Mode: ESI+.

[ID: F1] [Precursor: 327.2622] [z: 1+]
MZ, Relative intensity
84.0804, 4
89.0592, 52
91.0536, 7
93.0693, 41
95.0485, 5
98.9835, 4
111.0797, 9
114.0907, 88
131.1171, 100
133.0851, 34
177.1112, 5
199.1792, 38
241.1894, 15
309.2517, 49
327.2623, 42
Likely formula C18H34N2O3 ([M+H]+, ion C18H35N2O3+). Elutes at 198 s.
Peak assignments: 327.2623: C18H35N2O3+ (precursor) | 309.2517: C18H33N2O2+ loss of H2O | 241.1894: C13H25N2O2+ loss of C5H10O | 199.1792: C11H23N2O+ | 131.1171: C6H15N2O+ | 114.0907: C6H12NO+ | 111.0797: C7H11O+ | 95.0485: C6H7O+ | 93.0693: C7H9+ | 91.0536: C7H7+ | 84.0804: C5H10N+

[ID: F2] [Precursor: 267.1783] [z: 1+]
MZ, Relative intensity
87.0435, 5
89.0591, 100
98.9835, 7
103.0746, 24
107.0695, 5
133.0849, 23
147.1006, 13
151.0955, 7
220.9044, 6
Likely formula C12H26O6 ([M+H]+, ion C12H27O6+). Elutes at 205 s.
Peak assignments: 151.0955: C6H15O4+ | 147.1006: C7H15O3+ | 133.0849: C6H13O3+ | 107.0695: C4H11O3+ | 103.0746: C5H11O2+ | 89.0591: C4H9O2+ | 87.0435: C4H7O2+

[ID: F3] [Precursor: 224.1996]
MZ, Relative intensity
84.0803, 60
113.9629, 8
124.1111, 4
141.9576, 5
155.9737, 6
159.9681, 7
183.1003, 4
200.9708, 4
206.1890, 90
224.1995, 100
Likely formula C14H25NO ([M+H]+, ion C14H26NO+). Elutes at 217 s.
Peak assignments: 224.1995: C14H26NO+ (precursor) | 206.1890: C14H24N+ loss of H2O | 124.1111: C8H14N+ | 84.0803: C5H10N+

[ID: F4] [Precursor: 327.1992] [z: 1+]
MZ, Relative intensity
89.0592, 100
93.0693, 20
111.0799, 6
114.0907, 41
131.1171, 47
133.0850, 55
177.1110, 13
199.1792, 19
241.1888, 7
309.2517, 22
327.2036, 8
[M+H]+ of C14H30O8; best candidate, uncertain: heptaethylene glycol, OCCOCCOCCOCCOCCOCCOCCO. Class: Organooxygen compounds. Elutes at 194 s.
Peak assignments: 177.1110: C8H17O4+ | 133.0850: C6H13O3+ | 111.0799: C7H11O+ | 93.0693: C7H9+ | 89.0592: C4H9O2+
Chance of each structure for C14H30O8 [M+H]+: heptaethylene glycol, OCCOCCOCCOCCOCCOCCOCCO (0.61) | something else (0.39)

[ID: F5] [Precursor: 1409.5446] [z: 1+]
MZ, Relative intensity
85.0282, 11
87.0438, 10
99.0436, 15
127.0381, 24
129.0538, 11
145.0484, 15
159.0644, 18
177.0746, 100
By mass alone: 159.0644 C7H11O4+, 145.0484 C6H9O4+, 129.0538 C6H9O3+, 127.0381 C6H7O3+, 99.0436 C5H7O2+, 87.0438 C4H7O2+, 85.0282 C4H5O2+. No formula scored well. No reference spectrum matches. Elutes at 223 s.

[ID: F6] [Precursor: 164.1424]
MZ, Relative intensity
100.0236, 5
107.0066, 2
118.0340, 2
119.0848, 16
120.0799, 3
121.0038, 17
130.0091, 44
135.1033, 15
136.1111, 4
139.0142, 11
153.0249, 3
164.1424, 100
Best ion formula, uncertain: C11H18N+. Elutes at 196 s.

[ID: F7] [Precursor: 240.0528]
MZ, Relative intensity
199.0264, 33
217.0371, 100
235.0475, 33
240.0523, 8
Likely metal adduct ion. Elutes at 190 s.

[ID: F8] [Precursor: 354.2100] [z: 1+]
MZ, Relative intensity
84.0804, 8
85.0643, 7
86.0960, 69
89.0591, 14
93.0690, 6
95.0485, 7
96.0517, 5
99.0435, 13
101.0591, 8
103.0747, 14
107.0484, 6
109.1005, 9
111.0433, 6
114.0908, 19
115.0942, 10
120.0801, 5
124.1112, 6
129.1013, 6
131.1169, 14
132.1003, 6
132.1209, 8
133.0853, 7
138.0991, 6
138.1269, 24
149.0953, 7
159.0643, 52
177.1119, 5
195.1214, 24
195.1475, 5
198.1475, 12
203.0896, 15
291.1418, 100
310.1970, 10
Best ion formula, uncertain: C15H32NO8+. This ion alone may not settle the call. Elutes at 216 s.
Peak assignments: 291.1418: C13H23O7+ loss of C2H9NO | 195.1214: C8H19O5+ | 177.1119: C8H17O4+ | 159.0643: C7H11O4+ | 149.0953: C10H13O+ | 138.1269: C9H16N+ | 133.0853: C6H13O3+ | 132.1003: C6H14NO2+ | 124.1112: C8H14N+ | 120.0801: C8H10N+ | 114.0908: C6H12NO+ | 111.0433: C6H7O2+ | 109.1005: C8H13+ | 107.0484: C7H7O+ | 103.0747: C5H11O2+ | 101.0591: C5H9O2+ | 99.0435: C5H7O2+ | 95.0485: C6H7O+ | 93.0690: C7H9+ | 89.0591: C4H9O2+ | 86.0960: C5H12N+ | 85.0643: C5H9O+ | 84.0804: C5H10N+

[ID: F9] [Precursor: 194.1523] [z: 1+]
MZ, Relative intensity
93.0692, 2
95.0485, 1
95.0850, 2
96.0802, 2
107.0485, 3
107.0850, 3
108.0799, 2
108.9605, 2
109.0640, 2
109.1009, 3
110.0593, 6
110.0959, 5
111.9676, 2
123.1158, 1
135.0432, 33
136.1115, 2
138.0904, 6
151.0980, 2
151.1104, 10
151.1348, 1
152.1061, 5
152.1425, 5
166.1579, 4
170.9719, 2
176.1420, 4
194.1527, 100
Best ion formula, uncertain: C12H20NO+. This spectrum alone may not be enough to confirm it. Elutes at 219 s.
Peak assignments: 194.1527: C12H20NO+ (precursor) | 176.1420: C12H18N+ loss of H2O | 166.1579: C11H20N+ loss of CO | 152.1425: C10H18N+ loss of C2H2O | 152.1061: C9H14NO+ loss of C3H6 | 151.1104: C10H15O+ loss of C2H5N | 138.0904: C8H12NO+ loss of C4H8 | 136.1115: C9H14N+ loss of C3H6O | 123.1158: C9H15+ loss of C3H5NO | 110.0959: C7H12N+ loss of C5H8O | 110.0593: C6H8NO+ loss of C6H12 | 109.1009: C8H13+ loss of C4H7NO | 109.0640: C7H9O+ loss of C5H11N | 108.0799: C7H10N+ loss of C5H10O | 107.0850: C8H11+ loss of C4H9NO | 107.0485: C7H7O+ loss of C5H13N | 96.0802: C6H10N+ loss of C6H10O | 95.0850: C7H11+ loss of C5H9NO | 95.0485: C6H7O+ loss of C6H13N | 93.0692: C7H9+

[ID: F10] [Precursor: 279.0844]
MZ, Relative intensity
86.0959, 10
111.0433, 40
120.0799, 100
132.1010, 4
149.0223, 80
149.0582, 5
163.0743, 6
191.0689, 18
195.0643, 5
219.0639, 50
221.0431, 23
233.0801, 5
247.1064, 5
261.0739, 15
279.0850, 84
Mass differences fit H2O to 261.0739, C2H4O2 to 219.0639. By mass alone: 120.0799 C8H10N+, 111.0433 C6H7O2+, 86.0959 C5H12N+. Commonly read as 120.0799 (phenylalanine immonium), though other structures fit. No formula scored well. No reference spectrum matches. Elutes at 184 s.

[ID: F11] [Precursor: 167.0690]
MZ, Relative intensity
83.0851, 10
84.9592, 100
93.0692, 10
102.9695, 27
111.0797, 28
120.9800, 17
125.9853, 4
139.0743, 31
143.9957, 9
Ion formula C9H11O3+; adduct and structure open. Some main peaks are unassigned, so the spectrum may be mixed. Elutes at 186 s.

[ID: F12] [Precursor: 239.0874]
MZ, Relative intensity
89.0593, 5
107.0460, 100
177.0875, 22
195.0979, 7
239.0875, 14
Likely formula C10H16O5 ([M+Na]+, ion C10H16NaO5+). Elutes at 201 s.
Peak assignments: 239.0875: C10H16NaO5+ (precursor) | 195.0979: C9H16NaO3+ loss of CO2 | 177.0875: C9H14NaO2+ loss of CH2O3 | 107.0460: C5H8NaO+ | 89.0593: C4H9O2+

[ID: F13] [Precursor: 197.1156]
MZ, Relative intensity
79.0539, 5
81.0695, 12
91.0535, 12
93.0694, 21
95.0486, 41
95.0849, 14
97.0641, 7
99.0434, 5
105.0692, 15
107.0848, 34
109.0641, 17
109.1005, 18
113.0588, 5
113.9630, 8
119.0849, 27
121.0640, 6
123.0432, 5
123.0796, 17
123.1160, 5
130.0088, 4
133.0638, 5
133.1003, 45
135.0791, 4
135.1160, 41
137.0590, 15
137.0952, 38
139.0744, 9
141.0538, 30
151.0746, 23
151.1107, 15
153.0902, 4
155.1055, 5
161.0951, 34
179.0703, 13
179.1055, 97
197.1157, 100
Likely Loliolide, CC1(C)CC(O)CC2(C)OC(=O)C=C12 or a close isomer (C11H16O3, [M+H]+). Class: Benzofurans. Elutes at 220 s.
Peak assignments: 197.1157: C11H17O3+ (precursor) | 179.1055: C11H15O2+ loss of H2O | 161.0951: C11H13O+ loss of 2 H2O | 155.1055: C9H15O2+ loss of C2H2O | 153.0902: C9H13O2+ loss of C2H4O | 151.1107: C10H15O+ loss of CH2O2 | 151.0746: C9H11O2+ loss of C2H6O | 141.0538: C7H9O3+ loss of C4H8 | 139.0744: C8H11O2+ loss of C3H6O | 137.0952: C9H13O+ loss of C2H4O2 | 137.0590: C8H9O2+ loss of C3H8O | 135.1160: C10H15+ loss of CH2O3 | 135.0791: C9H11O+ loss of C2H6O2 | 133.1003: C10H13+ loss of CH2O2 + H2O | 133.0638: C9H9O+ loss of C2H8O2 | 123.1160: C9H15+ loss of C2H2O3 | 123.0796: C8H11O+ loss of C3H6O2 | 123.0432: C7H7O2+ loss of C4H10O | 121.0640: C8H9O+ loss of C3H8O2 | 119.0849: C9H11+ loss of C2H6O3 | 113.0588: C6H9O2+ loss of C5H8O | 109.1005: C8H13+ loss of C3H4O3 | 109.0641: C7H9O+ loss of C4H8O2 | 107.0848: C8H11+ loss of C3H6O3 | 105.0692: C8H9+ loss of C3H8O3 | 99.0434: C5H7O2+ loss of C6H10O | 97.0641: C6H9O+ | 95.0849: C7H11+ | 95.0486: C6H7O+ | 93.0694: C7H9+ | 91.0535: C7H7+ | 81.0695: C6H9+ | 79.0539: C6H7+
Chance of each structure for C11H16O3 [M+H]+: Loliolide, CC1(C)CC(O)CC2(C)OC(=O)C=C12 (0.41) | something else (0.59)

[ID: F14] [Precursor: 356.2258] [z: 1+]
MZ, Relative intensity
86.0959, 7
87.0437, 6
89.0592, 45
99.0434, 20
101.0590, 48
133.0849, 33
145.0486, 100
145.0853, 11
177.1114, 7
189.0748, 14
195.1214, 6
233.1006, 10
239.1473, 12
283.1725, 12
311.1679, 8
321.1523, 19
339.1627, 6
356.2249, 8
Likely formula C15H30O8 ([M+NH4]+, ion C15H34NO8+). Elutes at 210 s.
Peak assignments: 356.2249: C15H34NO8+ (precursor) | 311.1679: C13H27O8+ loss of C2H7N | 283.1725: C12H27O7+ loss of C3H7NO | 239.1473: C10H23O6+ | 195.1214: C8H19O5+ | 189.0748: C8H13O5+ | 177.1114: C8H17O4+ | 145.0853: C7H13O3+ | 145.0486: C6H9O4+ | 133.0849: C6H13O3+ | 101.0590: C5H9O2+ | 99.0434: C5H7O2+ | 89.0592: C4H9O2+ | 87.0437: C4H7O2+
Chance of each structure for C15H30O8 [M+NH4]+: CCOC(=O)CCOCCOCCOCCOCCOCCO (0.11) | something else (0.89)

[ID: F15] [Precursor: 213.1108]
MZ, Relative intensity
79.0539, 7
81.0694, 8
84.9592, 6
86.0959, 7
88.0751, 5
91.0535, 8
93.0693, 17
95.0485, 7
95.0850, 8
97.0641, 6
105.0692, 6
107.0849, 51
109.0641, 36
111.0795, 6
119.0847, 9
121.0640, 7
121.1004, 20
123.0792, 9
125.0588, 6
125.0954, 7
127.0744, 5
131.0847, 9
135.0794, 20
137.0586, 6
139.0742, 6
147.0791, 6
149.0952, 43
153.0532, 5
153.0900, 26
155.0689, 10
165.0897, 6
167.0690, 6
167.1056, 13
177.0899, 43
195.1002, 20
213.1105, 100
Mass differences fit H2O to 195.1002, 2 H2O to 177.0899, C2H4O2 to 153.0900, CH2O2 + H2O to 149.0952. By mass alone: 167.1056 C10H15O2+, 155.0689 C8H11O3+, 153.0900 C9H13O2+, 153.0532 C8H9O3+, 149.0952 C10H13O+, 135.0794 C9H11O+, 127.0744 C7H11O2+, 125.0954 C8H13O+, 125.0588 C7H9O2+, 123.0792 C8H11O+, 121.1004 C9H13+, 121.0640 C8H9O+, 119.0847 C9H11+, 111.0795 C7H11O+, 109.0641 C7H9O+, 107.0849 C8H11+, 105.0692 C8H9+, 97.0641 C6H9O+, 95.0850 C7H11+, 95.0485 C6H7O+, 93.0693 C7H9+, 91.0535 C7H7+, 88.0751 C4H10NO+, 81.0694 C6H9+, 79.0539 C6H7+. Commonly read as 91.0535 (benzyl or tropylium), though other structures fit. No formula scored well. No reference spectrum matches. Elutes at 221 s.

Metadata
Source given for the study: environmental samples
Instrument: Q Exactive
Preparation in this study: PPL solid-phase extraction of seawater and aerosol samples, methanol elution, LC-MS on Q Exactive.
Run details: extract: PPL solid-phase extraction, methanol elution; time: bloom 3
Project: IIN - MART2018 Sea Spray Aerosol
Tags: Aerosol, DOM, Sea Spray Aerosol, Non-targted metabolomics
